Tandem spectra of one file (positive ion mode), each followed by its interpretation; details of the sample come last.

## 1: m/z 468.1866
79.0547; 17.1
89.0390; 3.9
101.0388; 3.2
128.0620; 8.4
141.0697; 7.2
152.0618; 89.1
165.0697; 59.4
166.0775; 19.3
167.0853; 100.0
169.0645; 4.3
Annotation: Tentatively CC#CC#CC#CC=CCCC(COC(=O)CC(=O)O)OC1OC(CO)C(O)C(O)C1O or a related isomer (C22H26O10, [M+NH4]+). Likely class: Fatty Acyls. RT 341 s.
Peak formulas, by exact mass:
169.0645: C12H9O+
167.0853: C13H11+
166.0775: C13H10+•
165.0697: C13H9+
152.0618: C12H8+•
141.0697: C11H9+
79.0547: C6H7+
Possible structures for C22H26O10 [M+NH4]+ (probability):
CC#CC#CC#CC=CCCC(COC(=O)CC(=O)O)OC1OC(CO)C(O)C(O)C1O: 0.18
other: 0.82

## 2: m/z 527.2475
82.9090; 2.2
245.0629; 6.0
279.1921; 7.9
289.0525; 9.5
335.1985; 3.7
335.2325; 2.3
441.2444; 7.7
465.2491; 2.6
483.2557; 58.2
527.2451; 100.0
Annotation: Ion C24H40NaO11+, likely [M+Na]+ of C24H40O11; structure open. RT 321 s.
Peak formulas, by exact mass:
527.2451: C24H40NaO11+ (precursor)
483.2557: C23H40NaO9+ loss of CO2
441.2444: C21H38NaO8+ loss of C3H2O3
289.0525: C9H14NaO9+
279.1921: C15H28NaO3+
245.0629: C8H14NaO7+

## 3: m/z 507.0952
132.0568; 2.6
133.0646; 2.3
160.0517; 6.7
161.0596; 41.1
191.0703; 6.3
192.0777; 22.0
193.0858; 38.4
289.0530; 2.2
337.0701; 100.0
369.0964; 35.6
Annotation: Ion C23H23O11S+, likely [M+H]+ of C23H22O11S; structure open. RT 323 s.
Peak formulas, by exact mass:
369.0964: C20H17O7+
337.0701: C19H13O6+
193.0858: C11H13O3+
192.0777: C11H12O3+•
191.0703: C11H11O3+
161.0596: C10H9O2+

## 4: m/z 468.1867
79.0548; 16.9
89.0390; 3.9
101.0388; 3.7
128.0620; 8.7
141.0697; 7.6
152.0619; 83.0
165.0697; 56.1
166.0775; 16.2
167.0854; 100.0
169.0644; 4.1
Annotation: Tentatively CC#CC#CC#CC=CCCC(COC(=O)CC(=O)O)OC1OC(CO)C(O)C(O)C1O or a related isomer (C22H26O10, [M+NH4]+). Likely class: Fatty Acyls. RT 342 s.
Peak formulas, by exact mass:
169.0644: C12H9O+
167.0854: C13H11+
166.0775: C13H10+•
165.0697: C13H9+
152.0619: C12H8+•
141.0697: C11H9+
79.0548: C6H7+
Possible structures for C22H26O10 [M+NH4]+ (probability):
CC#CC#CC#CC=CCCC(COC(=O)CC(=O)O)OC1OC(CO)C(O)C(O)C1O: 0.18
other: 0.82

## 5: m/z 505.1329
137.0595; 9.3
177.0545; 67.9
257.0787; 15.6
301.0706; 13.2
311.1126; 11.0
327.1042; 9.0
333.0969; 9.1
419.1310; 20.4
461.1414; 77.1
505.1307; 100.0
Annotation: Ion C22H26NaO12+, likely [M+Na]+ of C22H26O12; structure open. This scan alone may not settle the call. RT 328 s.
Peak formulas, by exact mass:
505.1307: C22H26NaO12+ (precursor)
461.1414: C21H26NaO10+ loss of CO2
419.1310: C19H24NaO9+ loss of C3H2O3
333.0969: C17H17O7+
327.1042: C13H20NaO8+
311.1126: C15H19O7+
301.0706: C16H13O6+
257.0787: C13H14NaO4+
177.0545: C10H9O3+
137.0595: C8H9O2+

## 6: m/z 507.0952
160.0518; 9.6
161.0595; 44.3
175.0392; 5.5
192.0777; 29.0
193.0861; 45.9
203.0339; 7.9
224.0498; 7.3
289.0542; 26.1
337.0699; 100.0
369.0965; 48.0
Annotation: Ion C23H23O11S+, likely [M+H]+ of C23H22O11S; structure open. RT 325 s.
Peak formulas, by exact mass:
369.0965: C20H17O7+
337.0699: C19H13O6+
203.0339: C11H7O4+
193.0861: C11H13O3+
192.0777: C11H12O3+•
175.0392: C10H7O3+
161.0595: C10H9O2+

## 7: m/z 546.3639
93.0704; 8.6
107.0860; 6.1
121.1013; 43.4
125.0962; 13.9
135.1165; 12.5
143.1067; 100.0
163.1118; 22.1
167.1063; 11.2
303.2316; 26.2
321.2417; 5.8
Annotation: Ion formula probably C28H52NO9+. RT 348 s.
Peak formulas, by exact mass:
321.2417: C20H33O3+
167.1063: C10H15O2+
163.1118: C11H15O+
143.1067: C8H15O2+
135.1165: C10H15+
125.0962: C8H13O+
121.1013: C9H13+
107.0860: C8H11+
93.0704: C7H9+

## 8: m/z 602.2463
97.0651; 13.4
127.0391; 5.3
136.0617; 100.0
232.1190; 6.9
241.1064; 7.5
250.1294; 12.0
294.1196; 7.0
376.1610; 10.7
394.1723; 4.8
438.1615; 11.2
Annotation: Ion formula probably C27H40NO14+. This scan alone may not settle the call. RT 311 s.

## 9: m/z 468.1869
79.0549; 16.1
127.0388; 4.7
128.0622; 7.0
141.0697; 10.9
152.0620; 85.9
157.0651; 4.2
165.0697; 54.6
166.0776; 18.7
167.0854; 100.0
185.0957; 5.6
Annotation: Tentatively CC#CC#CC#CC=CCCC(COC(=O)CC(=O)O)OC1OC(CO)C(O)C(O)C1O or a related isomer (C22H26O10, [M+NH4]+). Likely class: Fatty Acyls. RT 340 s.
Peak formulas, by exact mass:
185.0957: C13H13O+
167.0854: C13H11+
166.0776: C13H10+•
165.0697: C13H9+
157.0651: C11H9O+
152.0620: C12H8+•
141.0697: C11H9+
127.0388: C6H7O3+
79.0549: C6H7+
Possible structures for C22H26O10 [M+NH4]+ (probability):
CC#CC#CC#CC=CCCC(COC(=O)CC(=O)O)OC1OC(CO)C(O)C(O)C1O: 0.18
other: 0.82

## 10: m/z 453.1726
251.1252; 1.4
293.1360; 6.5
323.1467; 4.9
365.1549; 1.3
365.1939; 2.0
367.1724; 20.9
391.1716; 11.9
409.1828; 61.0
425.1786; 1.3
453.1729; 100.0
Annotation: Ion formula probably C20H30NaO10+. This scan alone may not settle the call. RT 353 s.
Peak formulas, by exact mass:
453.1729: C20H30NaO10+ (precursor)
409.1828: C19H30NaO8+ loss of CO2
391.1716: C19H28NaO7+ loss of CH2O3
367.1724: C17H28NaO7+ loss of C3H2O3
323.1467: C15H24NaO6+
293.1360: C14H22NaO5+
Possible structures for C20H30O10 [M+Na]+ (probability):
C=CC1C(OC2OC(CO)C(O)C(O)C2O)OC=C2C(=O)OC(OCCCC)CC21: 0.14
C=CC1C(OC2OC(CO)C(O)C(O)C2O)OC=C(C(=O)OCCCC)C1CC=O: 0.06
other: 0.80

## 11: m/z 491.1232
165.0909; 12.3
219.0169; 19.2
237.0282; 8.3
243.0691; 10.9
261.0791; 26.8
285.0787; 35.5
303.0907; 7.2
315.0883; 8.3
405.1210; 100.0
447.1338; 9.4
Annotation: Tentative formulas, best first: C29H19N2O6+, score 0.09. RT 339 s.

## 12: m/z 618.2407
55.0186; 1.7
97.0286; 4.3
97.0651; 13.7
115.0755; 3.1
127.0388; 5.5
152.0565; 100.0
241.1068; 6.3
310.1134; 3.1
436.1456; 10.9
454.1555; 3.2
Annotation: Tentative formulas, best first: C28H44NO10S2+, score 0.09. By mass alone: 97.0651 C6H9O+. RT 323 s.

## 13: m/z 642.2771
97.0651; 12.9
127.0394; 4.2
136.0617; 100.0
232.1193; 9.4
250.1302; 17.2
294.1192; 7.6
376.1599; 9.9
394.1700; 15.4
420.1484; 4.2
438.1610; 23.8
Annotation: Ion formula probably C30H44NO14+. This scan alone may not settle the call. RT 325 s.

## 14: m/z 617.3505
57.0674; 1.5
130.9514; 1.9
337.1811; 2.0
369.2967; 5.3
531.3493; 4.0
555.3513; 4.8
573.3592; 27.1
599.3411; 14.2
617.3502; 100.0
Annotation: Ion C29H54NaO12+, likely [M+Na]+ of C29H54O12; structure open. RT 353 s.
Peak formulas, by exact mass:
617.3502: C29H54NaO12+ (precursor)
599.3411: C29H52NaO11+ loss of H2O
573.3592: C28H54NaO10+ loss of CO2
555.3513: C28H52NaO9+ loss of CH2O3
531.3493: C26H52NaO9+ loss of C3H2O3
369.2967: C20H42NaO4+
337.1811: C22H25O3+

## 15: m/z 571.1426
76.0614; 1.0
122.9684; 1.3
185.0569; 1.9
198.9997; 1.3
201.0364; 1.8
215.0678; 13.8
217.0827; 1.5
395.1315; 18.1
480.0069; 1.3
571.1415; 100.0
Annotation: Ion C26H28NaO13+, likely [M+Na]+ of C26H28O13; structure open. RT 310 s.

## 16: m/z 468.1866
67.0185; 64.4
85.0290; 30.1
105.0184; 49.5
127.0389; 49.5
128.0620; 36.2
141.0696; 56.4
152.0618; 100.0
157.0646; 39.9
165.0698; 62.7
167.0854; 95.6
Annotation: Ion C22H30NO10+, likely [M+NH4]+ of C22H26O10; structure open. RT 339 s.
Peak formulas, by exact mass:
167.0854: C13H11+
165.0698: C13H9+
157.0646: C11H9O+
152.0618: C12H8+•
141.0696: C11H9+
128.0620: C10H8+•
127.0389: C6H7O3+
105.0184: C3H5O4+
85.0290: C4H5O2+
67.0185: C4H3O+
Possible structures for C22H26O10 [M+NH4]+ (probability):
CC#CC#CC#CC=CCCC(COC(=O)CC(=O)O)OC1OC(CO)C(O)C(O)C1O: 0.17
other: 0.83

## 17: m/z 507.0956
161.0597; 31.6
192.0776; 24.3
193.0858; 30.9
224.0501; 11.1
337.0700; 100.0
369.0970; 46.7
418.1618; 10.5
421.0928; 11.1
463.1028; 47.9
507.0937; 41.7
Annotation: Ion C23H23O11S+, likely [M+H]+ of C23H22O11S; structure open. RT 321 s.
Peak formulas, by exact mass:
507.0937: C23H23O11S+ (precursor)
421.0928: C23H17O8+ loss of H6O3S
369.0970: C20H17O7+
337.0700: C19H13O6+
224.0501: C11H12O3S+•
193.0858: C11H13O3+
192.0776: C11H12O3+•
161.0597: C10H9O2+

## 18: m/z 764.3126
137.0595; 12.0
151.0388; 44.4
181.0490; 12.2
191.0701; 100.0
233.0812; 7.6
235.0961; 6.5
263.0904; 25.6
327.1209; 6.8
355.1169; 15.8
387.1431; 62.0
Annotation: Tentatively COc1cc(C2OC(c3cc(OC)c(OC(CO)C(O)c4ccc(OC5OC(CO)C(O)C(O)C5O)c(OC)c4)c(OC)c3)C3COCC23)ccc1O or a related isomer (C37H46O16, [M+NH4]+). Likely class: Lignan glycosides. RT 309 s.
Peak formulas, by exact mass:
387.1431: C21H23O7+
355.1169: C20H19O6+
263.0904: C14H15O5+
235.0961: C13H15O4+
233.0812: C13H13O4+
191.0701: C11H11O3+
181.0490: C9H9O4+
151.0388: C8H7O3+
137.0595: C8H9O2+

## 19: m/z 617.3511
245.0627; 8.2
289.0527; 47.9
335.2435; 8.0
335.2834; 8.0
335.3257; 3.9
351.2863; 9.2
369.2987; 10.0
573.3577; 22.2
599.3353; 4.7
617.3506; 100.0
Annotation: Ion C29H54NaO12+, likely [M+Na]+ of C29H54O12; structure open. RT 340 s.
Peak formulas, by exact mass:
617.3506: C29H54NaO12+ (precursor)
351.2863: C20H40NaO3+
335.2435: C17H35O6+
289.0527: C9H14NaO9+
245.0627: C8H14NaO7+

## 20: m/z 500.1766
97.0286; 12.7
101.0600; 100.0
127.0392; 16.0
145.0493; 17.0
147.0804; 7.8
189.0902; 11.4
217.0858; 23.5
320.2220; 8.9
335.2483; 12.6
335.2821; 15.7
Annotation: Ion formula probably C22H30NO12+. RT 343 s.
Peak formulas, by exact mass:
217.0858: C13H13O3+
189.0902: C12H13O2+
147.0804: C10H11O+
145.0493: C6H9O4+
127.0392: C6H7O3+
101.0600: C5H9O2+
97.0286: C5H5O2+
Possible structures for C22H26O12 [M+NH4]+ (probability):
CC(=O)OCC1OC(OC(C)=O)C(OC(C)=O)C(OC(=O)COc2ccccc2)C1OC(C)=O: 0.20
other: 0.80

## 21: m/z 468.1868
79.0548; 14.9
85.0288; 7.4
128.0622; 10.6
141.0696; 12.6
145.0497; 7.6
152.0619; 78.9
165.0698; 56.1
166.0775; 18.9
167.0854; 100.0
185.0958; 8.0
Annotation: Tentatively CC#CC#CC#CC=CCCC(COC(=O)CC(=O)O)OC1OC(CO)C(O)C(O)C1O or a related isomer (C22H26O10, [M+NH4]+). Likely class: Fatty Acyls. RT 344 s.
Peak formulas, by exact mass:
185.0958: C13H13O+
167.0854: C13H11+
166.0775: C13H10+•
165.0698: C13H9+
152.0619: C12H8+•
145.0497: C6H9O4+
141.0696: C11H9+
128.0622: C10H8+•
85.0288: C4H5O2+
79.0548: C6H7+
Possible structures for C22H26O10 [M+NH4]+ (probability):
CC#CC#CC#CC=CCCC(COC(=O)CC(=O)O)OC1OC(CO)C(O)C(O)C1O: 0.18
other: 0.82

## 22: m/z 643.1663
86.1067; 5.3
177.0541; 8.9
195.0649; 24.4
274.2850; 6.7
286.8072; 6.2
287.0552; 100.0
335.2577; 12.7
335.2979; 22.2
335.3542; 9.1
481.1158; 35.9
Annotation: Ion C31H31O15+, likely [M+H]+ of C31H30O15; structure open. This scan alone may not settle the call. RT 350 s.
Peak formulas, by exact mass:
481.1158: C25H21O10+
287.0552: C15H11O6+
195.0649: C10H11O4+
177.0541: C10H9O3+

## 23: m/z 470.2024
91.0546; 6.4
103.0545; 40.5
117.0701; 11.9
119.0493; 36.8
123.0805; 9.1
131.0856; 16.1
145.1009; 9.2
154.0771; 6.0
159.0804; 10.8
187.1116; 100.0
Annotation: Ion formula probably C22H32NO10+. RT 348 s.
Peak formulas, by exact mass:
187.1116: C13H15O+
159.0804: C11H11O+
145.1009: C11H13+
131.0856: C10H11+
123.0805: C8H11O+
119.0493: C8H7O+
117.0701: C9H9+
103.0545: C8H7+
91.0546: C7H7+

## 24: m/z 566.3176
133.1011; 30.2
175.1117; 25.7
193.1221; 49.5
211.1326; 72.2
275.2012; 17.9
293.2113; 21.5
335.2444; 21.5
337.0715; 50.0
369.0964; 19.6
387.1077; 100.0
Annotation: Ion C26H48NO12+, likely [M+NH4]+ of C26H44O12; structure open. This scan alone may not settle the call. RT 309 s.
Peak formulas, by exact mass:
335.2444: C17H35O6+
293.2113: C18H29O3+
275.2012: C18H27O2+
211.1326: C12H19O3+
193.1221: C12H17O2+
175.1117: C12H15O+
133.1011: C10H13+

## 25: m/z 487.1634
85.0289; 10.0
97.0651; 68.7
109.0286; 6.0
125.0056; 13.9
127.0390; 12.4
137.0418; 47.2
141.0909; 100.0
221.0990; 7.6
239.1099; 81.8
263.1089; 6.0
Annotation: Tentative formulas, best first: C22H31O10S+, score 0.81. If C22H31O10S+: peaks explained: 263.1089 C15H19O2S+, 239.1099 C13H19O2S+, 221.0990 C13H17OS+, 141.0909 C8H13O2+, 137.0418 C8H9S+, 127.0390 C6H7O3+, 125.0056 C6H5OS+, 109.0286 C6H5O2+, 97.0651 C6H9O+, 85.0289 C4H5O2+. RT 345 s.

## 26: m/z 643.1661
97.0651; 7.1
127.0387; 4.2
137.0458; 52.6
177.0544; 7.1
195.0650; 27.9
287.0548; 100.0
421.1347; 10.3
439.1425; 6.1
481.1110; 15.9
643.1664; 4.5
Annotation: Ion C31H31O15+, likely [M+H]+ of C31H30O15; structure open. This scan alone may not settle the call. RT 346 s.
Peak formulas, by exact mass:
643.1664: C31H31O15+ (precursor)
481.1110: C25H21O10+
287.0548: C15H11O6+
195.0650: C10H11O4+
177.0544: C10H9O3+
127.0387: C6H7O3+
97.0651: C6H9O+

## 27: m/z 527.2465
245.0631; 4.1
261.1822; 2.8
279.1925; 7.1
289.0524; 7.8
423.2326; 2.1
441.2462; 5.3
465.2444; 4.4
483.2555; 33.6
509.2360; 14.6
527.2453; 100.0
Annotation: Ion C24H40NaO11+, likely [M+Na]+ of C24H40O11; structure open. RT 329 s.
Peak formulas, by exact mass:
527.2453: C24H40NaO11+ (precursor)
509.2360: C24H38NaO10+ loss of H2O
483.2555: C23H40NaO9+ loss of CO2
465.2444: C23H38NaO8+ loss of CH2O3
441.2462: C21H38NaO8+ loss of C3H2O3
289.0524: C9H14NaO9+
279.1925: C15H28NaO3+
261.1822: C15H26NaO2+
245.0631: C8H14NaO7+

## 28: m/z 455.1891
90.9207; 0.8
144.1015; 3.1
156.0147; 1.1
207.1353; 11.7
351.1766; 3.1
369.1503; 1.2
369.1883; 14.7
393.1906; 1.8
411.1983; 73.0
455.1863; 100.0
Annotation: Mass differences fit CO2 to 411.1983, C3H2O3 to 369.1883. RT 327 s.

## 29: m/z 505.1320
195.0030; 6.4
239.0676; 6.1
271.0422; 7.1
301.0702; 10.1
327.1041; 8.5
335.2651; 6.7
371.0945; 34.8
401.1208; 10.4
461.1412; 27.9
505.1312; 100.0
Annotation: Ion C22H26NaO12+, likely [M+Na]+ of C22H26O12; structure open. RT 340 s.
Peak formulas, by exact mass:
505.1312: C22H26NaO12+ (precursor)
461.1412: C21H26NaO10+ loss of CO2
401.1208: C19H22NaO8+
371.0945: C14H20NaO10+
327.1041: C13H20NaO8+
301.0702: C16H13O6+
271.0422: C9H12NaO8+
239.0676: C13H12NaO3+

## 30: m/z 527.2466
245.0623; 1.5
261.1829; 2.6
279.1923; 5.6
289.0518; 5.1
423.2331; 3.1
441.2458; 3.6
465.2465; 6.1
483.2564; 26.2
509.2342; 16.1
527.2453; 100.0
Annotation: Ion C24H40NaO11+, likely [M+Na]+ of C24H40O11; structure open. RT 328 s.
Peak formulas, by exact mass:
527.2453: C24H40NaO11+ (precursor)
509.2342: C24H38NaO10+ loss of H2O
483.2564: C23H40NaO9+ loss of CO2
465.2465: C23H38NaO8+ loss of CH2O3
441.2458: C21H38NaO8+ loss of C3H2O3
289.0518: C9H14NaO9+
279.1923: C15H28NaO3+
261.1829: C15H26NaO2+
245.0623: C8H14NaO7+

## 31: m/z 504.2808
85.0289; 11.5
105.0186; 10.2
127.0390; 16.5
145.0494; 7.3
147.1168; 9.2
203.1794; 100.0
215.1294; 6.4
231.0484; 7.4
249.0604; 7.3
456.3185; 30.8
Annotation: Ion formula probably C24H42NO10+. RT 316 s.
Peak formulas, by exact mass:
249.0604: C9H13O8+
203.1794: C15H23+
147.1168: C11H15+
145.0494: C6H9O4+
127.0390: C6H7O3+
105.0186: C3H5O4+
85.0289: C4H5O2+

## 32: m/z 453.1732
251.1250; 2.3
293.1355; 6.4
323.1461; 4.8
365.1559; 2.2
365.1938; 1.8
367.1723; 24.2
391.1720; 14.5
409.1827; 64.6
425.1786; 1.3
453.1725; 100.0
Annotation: Ion C20H30NaO10+, likely [M+Na]+ of C20H30O10; structure open. This scan alone may not settle the call. RT 351 s.
Peak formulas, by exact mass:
453.1725: C20H30NaO10+ (precursor)
409.1827: C19H30NaO8+ loss of CO2
391.1720: C19H28NaO7+ loss of CH2O3
367.1723: C17H28NaO7+ loss of C3H2O3
323.1461: C15H24NaO6+
293.1355: C14H22NaO5+
Possible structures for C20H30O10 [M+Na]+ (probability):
C=CC1C(OC2OC(CO)C(O)C(O)C2O)OC=C2C(=O)OC(OCCCC)CC21: 0.17
C=CC1C(OC2OC(CO)C(O)C(O)C2O)OC=C(C(=O)OCCCC)C1CC=O: 0.07
other: 0.76

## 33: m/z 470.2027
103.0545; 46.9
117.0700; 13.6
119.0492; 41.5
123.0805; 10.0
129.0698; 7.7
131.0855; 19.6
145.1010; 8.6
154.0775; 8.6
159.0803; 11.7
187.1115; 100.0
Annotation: Ion formula probably C22H32NO10+. RT 347 s.
Peak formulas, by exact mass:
187.1115: C13H15O+
159.0803: C11H11O+
145.1010: C11H13+
131.0855: C10H11+
129.0698: C10H9+
123.0805: C8H11O+
119.0492: C8H7O+
117.0700: C9H9+
103.0545: C8H7+

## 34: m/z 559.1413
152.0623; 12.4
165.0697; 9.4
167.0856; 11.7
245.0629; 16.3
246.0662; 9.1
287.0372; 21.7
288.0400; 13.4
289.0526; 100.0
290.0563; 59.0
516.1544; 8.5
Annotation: Ion formula probably C25H28NaO13+. RT 352 s.
Peak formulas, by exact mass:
289.0526: C9H14NaO9+
288.0400: C16H9NaO4+•
287.0372: C9H12NaO9+
245.0629: C8H14NaO7+
167.0856: C13H11+
165.0697: C13H9+
152.0623: C12H8+•

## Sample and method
Sample origin: Matricaria chamomilla var. recutita
Acquired on: Orbitrap Fusion
Material: leaf
Setting: botanical garden, adult live plants
Title: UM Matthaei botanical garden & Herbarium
Tags: Plant peptides
